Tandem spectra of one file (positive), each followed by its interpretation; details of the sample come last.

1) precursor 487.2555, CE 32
69.0697 2
81.0699 2
120.0808 4
137.0210 2
137.0459 100 C5H5N4O+
145.1012 2
171.1163 2
173.0956 2
185.0971 4
199.1109 2
201.1289 3
203.1065 3
213.1263 4
217.1229 2
231.1370 4
279.1729 4
297.1847 9 C20H25O2+ loss of C5H10N4O4
315.1947 26
333.2057 16 C20H29O4+ loss of C5H6N4O2
387.1272 2
469.2420 9
487.2524 13 C25H35N4O6+ (precursor)
Assignment: C25H35N4O6+; most likely C25H34N4O6 as [M+H]+. No structure assigned. Retention 8.8 min.

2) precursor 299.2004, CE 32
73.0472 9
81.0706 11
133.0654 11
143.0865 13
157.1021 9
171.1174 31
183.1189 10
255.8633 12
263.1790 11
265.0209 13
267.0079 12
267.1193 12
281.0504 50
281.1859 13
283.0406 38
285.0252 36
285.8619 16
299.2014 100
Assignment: Composition C20H27O2+; not identified further. A better scan would help confirm this. The spectrum may be mixed. Retention 8.8 min.

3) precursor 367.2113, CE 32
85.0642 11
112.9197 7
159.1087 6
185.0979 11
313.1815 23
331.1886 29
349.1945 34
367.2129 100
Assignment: Composition C20H31O6+; not identified further. Another ion of the same compound would help confirm this. Retention 8.8 min.

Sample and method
Source: Homo sapiens
MS platform: Thermo Q Exactive HF-X Orbitrap
Sample metadata: clinical group: normal semen quality; birth outcome: Not-live birth; material: seminal plasma; seminal quality: NSQ
Title: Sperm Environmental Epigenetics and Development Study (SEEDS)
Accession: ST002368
